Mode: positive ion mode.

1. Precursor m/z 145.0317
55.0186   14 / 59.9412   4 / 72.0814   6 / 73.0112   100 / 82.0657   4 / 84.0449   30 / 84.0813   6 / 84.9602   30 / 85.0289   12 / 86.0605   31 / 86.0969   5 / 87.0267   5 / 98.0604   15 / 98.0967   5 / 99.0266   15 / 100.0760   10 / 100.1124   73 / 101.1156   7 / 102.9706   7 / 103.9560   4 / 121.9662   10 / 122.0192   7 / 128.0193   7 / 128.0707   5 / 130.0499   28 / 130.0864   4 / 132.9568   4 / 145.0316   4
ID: Ion formula C6H9O2S+; adduct and structure open. This ion alone may not settle the call. Much of the strong signal is not assigned to this ion. It comes off at 26 s.

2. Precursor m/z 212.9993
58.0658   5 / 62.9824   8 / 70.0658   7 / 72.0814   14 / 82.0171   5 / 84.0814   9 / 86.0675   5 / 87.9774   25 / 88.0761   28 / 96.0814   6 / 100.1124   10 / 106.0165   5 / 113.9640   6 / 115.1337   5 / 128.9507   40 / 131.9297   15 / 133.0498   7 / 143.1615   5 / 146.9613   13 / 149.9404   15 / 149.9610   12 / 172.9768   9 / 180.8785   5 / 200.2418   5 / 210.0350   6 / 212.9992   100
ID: Likely inorganic or metal-containing ion. It comes off at 19 s.

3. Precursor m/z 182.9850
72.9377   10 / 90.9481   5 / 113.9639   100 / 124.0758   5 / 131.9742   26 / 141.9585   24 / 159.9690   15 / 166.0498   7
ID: Likely inorganic or metal-containing ion. It comes off at 26 s.

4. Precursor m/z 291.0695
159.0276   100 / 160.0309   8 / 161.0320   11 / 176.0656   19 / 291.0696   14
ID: [M+Na]+ of C10H12N4O5, probably Inosine, O=c1nc[nH]c2c1ncn2C1OC(CO)C(O)C1O. Likely class: Purine nucleosides. It comes off at 23 s.
Fragment ions: 159.0276 C5H4N4NaO+ (loss of C5H8O4); 291.0696 C10H12N4NaO5+ (precursor)
Possible structures for C10H12N4O5 [M+Na]+ (probability): Inosine, O=c1nc[nH]c2c1ncn2C1OC(CO)C(O)C1O (82%); Allopurinol riboside, OCC1OC(n2ncc3c(O)ncnc32)C(O)C1O (3%); other (15%)

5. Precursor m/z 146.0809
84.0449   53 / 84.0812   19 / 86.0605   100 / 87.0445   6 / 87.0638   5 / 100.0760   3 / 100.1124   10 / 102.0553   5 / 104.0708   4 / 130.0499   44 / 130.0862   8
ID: [M+H]+ of C6H11NO3, probably 4-acetamidobutanoate, CC(=O)NCCCC(=O)O. Likely class: Carboxylic acids and derivatives. It comes off at 23 s.
Fragment ions: 84.0449 C4H6NO+ (loss of C2H6O2); 84.0812 C5H10N+ (loss of CH2O3); 86.0605 C4H8NO+ (loss of C2H4O2); 87.0445 C4H7O2+ (loss of C2H5NO); 102.0553 C4H8NO2+ (loss of C2H4O); 130.0499 C5H8NO3+ (loss of CH4)
Possible structures for C6H11NO3 [M+H]+ (probability): 4-acetamidobutanoate, CC(=O)NCCCC(=O)O (83%); other (17%)

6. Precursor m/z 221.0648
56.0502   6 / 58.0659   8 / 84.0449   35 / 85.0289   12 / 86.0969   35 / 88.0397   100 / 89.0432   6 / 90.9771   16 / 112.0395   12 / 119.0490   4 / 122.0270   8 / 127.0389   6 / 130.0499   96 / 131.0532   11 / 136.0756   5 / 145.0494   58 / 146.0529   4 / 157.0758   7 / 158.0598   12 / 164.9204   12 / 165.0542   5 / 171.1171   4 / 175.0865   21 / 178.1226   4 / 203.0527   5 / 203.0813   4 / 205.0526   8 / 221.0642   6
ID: C7H10N4NaO3+; most likely C7H10N4O3 as [M+Na]+. No structure assigned. This ion alone may not settle the call. It comes off at 22 s.
Fragment ions: 56.0502 C3H6N+ (loss of C4H4N3NaO3); 58.0659 C3H8N+ (loss of C4H2N3NaO3); 84.0449 C4H6NO+ (loss of C3H4N3NaO2); 85.0289 C4H5O2+ (loss of C3H5N4NaO); 88.0397 C3H6NO2+ (loss of C4H4N3NaO); 112.0395 C5H6NO2+ (loss of C2H4N3NaO); 130.0499 C5H8NO3+ (loss of C2H2N3Na); 145.0494 C5H6N4Na+ (loss of C2H4O3); 221.0642 C7H10N4NaO3+ (precursor)

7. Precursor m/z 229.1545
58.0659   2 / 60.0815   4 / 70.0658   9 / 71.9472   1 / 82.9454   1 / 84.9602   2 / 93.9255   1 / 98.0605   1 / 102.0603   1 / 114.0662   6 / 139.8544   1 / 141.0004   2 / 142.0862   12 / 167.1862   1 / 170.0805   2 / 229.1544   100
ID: Tentatively Tmap, CC(C(=O)N1CCCC1C(=O)[O-])[N+](C)(C)C (C11H21N2O3, [M]+). Likely class: Carboxylic acids and derivatives. It comes off at 23 s.
Fragment ions: 58.0659 C3H8N+ (loss of C8H13NO3); 60.0815 C3H10N+ (loss of C8H11NO3); 70.0658 C4H8N+ (loss of C7H13NO3); 98.0605 C5H8NO+ (loss of C6H13NO2); 142.0862 C7H12NO2+ (loss of C4H9NO); 170.0805 C8H12NO3+ (loss of C3H9N); 229.1544 C11H21N2O3+ (precursor)
Possible structures for C11H20N2O3 [M]+ (probability): Tmap, CC(C(=O)N1CCCC1C(=O)[O-])[N+](C)(C)C (64%); other (36%)

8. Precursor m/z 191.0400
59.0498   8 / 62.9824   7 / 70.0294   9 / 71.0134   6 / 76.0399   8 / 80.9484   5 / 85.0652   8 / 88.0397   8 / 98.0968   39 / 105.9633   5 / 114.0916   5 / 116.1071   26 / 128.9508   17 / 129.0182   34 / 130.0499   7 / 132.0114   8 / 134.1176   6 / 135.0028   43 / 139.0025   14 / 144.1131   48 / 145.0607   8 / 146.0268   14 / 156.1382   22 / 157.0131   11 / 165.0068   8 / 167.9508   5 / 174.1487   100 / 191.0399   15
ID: Unknown. It comes off at 19 s.

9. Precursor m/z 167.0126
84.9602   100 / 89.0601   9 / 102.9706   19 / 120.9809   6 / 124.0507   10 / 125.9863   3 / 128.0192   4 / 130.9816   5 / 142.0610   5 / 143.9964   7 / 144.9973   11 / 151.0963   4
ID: Likely inorganic or metal-containing ion. It comes off at 24 s.

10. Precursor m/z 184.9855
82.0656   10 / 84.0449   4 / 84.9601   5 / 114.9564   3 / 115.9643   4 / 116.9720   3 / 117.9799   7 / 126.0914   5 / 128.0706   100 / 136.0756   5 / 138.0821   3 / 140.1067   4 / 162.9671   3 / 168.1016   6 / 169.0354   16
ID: Likely inorganic or metal-containing ion. A better scan would help confirm this. It comes off at 20 s.

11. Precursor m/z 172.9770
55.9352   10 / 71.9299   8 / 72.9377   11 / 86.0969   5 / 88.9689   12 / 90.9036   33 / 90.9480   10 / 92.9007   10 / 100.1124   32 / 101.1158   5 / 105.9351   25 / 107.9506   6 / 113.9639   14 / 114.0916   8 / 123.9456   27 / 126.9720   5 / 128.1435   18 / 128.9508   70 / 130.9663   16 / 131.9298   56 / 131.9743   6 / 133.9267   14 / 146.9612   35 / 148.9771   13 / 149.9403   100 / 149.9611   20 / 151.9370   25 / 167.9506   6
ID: Likely inorganic or metal-containing ion. It comes off at 27 s.

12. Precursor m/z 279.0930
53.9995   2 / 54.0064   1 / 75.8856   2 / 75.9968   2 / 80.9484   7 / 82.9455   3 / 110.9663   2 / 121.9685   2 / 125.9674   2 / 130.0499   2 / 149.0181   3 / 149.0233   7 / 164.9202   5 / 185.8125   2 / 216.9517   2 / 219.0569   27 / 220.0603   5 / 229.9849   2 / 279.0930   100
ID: Tentative composition C18H16OP+. A better scan would help confirm this. It comes off at 25 s.

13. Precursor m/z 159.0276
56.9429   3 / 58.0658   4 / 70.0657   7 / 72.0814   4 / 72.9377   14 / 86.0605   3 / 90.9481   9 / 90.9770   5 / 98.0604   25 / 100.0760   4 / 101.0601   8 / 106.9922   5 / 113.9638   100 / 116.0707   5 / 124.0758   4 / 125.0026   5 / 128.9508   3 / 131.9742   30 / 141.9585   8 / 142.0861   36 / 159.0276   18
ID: Likely inorganic or metal-containing ion. A better scan would help confirm this. It comes off at 20 s.

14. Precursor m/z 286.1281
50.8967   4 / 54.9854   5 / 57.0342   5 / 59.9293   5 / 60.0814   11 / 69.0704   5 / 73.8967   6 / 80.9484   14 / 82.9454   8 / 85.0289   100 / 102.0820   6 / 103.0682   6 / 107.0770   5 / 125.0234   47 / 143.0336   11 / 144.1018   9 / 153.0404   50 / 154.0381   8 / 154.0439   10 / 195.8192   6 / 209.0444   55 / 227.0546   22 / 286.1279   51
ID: C13H20NO6+; most likely C13H19NO6 as [M+H]+. No structure assigned. It comes off at 25 s.
Fragment ions: 57.0342 C3H5O+; 60.0814 C3H10N+; 69.0704 C5H9+; 85.0289 C4H5O2+; 125.0234 C6H5O3+ (loss of C7H15NO3); 143.0336 C6H7O4+ (loss of C7H13NO2); 144.1018 C7H14NO2+ (loss of C6H6O4); 153.0404 C4H9O6+ (loss of C9H11N); 209.0444 C10H9O5+ (loss of C3H11NO); 227.0546 C10H11O6+ (loss of C3H9N); 286.1279 C13H20NO6+ (precursor)
Possible structures for C13H19NO6 [M+H]+ (probability): 5-hydroxymethyl-2-furoylcarnitine, C[N+](C)(C)CC(CC(=O)[O-])OC(=O)c1ccc(CO)o1 (51%); C=C(C(=C)C(=O)OC(CC(=O)[O-])C[N+](C)(C)C)C(=O)O (6%); other (43%)

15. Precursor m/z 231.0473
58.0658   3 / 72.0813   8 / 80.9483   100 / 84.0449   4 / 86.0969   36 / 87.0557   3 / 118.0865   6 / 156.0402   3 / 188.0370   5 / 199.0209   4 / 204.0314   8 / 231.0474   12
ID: No annotation. It comes off at 21 s.

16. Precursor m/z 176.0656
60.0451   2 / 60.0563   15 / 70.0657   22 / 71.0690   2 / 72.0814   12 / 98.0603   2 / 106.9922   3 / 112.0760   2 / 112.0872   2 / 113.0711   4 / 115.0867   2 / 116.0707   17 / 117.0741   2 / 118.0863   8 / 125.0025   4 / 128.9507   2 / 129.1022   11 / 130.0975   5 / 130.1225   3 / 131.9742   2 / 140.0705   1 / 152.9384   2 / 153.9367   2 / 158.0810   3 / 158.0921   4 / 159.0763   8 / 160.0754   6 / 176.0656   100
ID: Low-mass fragments fit 113.0711 C5H9N2O+, 98.0603 C5H8NO+. It comes off at 21 s.

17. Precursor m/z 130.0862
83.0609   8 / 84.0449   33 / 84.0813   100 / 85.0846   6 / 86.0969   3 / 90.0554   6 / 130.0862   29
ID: Tentatively Pipecolic acid, O=C(O)C1CCCCN1 (C6H11NO2, [M+H]+). Likely class: Carboxylic acids and derivatives. It comes off at 19 s.
Fragment ions: 84.0449 C4H6NO+ (loss of C2H6O); 84.0813 C5H10N+ (loss of CH2O2); 90.0554 C3H8NO2+ (loss of C3H4); 130.0862 C6H12NO2+ (precursor)
Possible structures for C6H11NO2 [M+H]+ (probability): Pipecolic acid, O=C(O)C1CCCCN1 (69%); other (31%)

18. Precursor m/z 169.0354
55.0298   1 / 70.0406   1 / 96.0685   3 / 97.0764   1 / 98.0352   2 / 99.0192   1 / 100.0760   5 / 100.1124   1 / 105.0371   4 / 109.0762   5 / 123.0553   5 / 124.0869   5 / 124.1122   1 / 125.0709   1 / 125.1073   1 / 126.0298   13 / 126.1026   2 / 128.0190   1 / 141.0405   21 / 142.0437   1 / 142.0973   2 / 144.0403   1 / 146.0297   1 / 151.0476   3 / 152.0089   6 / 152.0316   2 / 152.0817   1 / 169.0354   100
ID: [M+H]+ of C5H4N4O3, probably Uric acid, O=c1[nH]c(=O)c2[nH]c(O)nc2[nH]1. Likely class: Imidazopyrimidines. It comes off at 20 s.
Fragment ions: 98.0352 C3H4N3O+ (loss of C2HNO2); 99.0192 C3H3N2O2+ (loss of C2H2N2O); 126.0298 C4H4N3O2+ (loss of HNCO); 141.0405 C4H5N4O2+ (loss of CO); 169.0354 C5H5N4O3+ (precursor)
Possible structures for C5H4N4O3 [M+H]+ (probability): Uric acid, O=c1[nH]c(=O)c2[nH]c(O)nc2[nH]1 (78%); 2,4-dihydro-1H-pyrazolo[4,3-d]pyrimidine-3,5,7-trione, O=c1[nH]c(=O)c2[nH][nH]c(=O)c2[nH]1 (5%); other (17%)

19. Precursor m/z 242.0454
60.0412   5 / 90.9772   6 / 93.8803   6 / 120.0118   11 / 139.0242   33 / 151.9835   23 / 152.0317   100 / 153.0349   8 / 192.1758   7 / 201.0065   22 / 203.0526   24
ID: C8H13NNaO4S+; most likely C8H13NO4S as [M+Na]+. No structure assigned. Likely class: Carboxylic acids and derivatives. It comes off at 24 s.
Fragment ions: 120.0118 C3H6NO2S+ (loss of C5H7NaO2); 152.0317 C5H7NNaO3+ (loss of C3H6OS)
Possible structures for C8H13NO4S [M+Na]+ (probability): N-acetylalliin, C=CCS(=O)CC(NC(C)=O)C(=O)O (12%); other (88%)

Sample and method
Source: Homo sapiens
MS platform: Q Exactive
Material: blood plasma
Title: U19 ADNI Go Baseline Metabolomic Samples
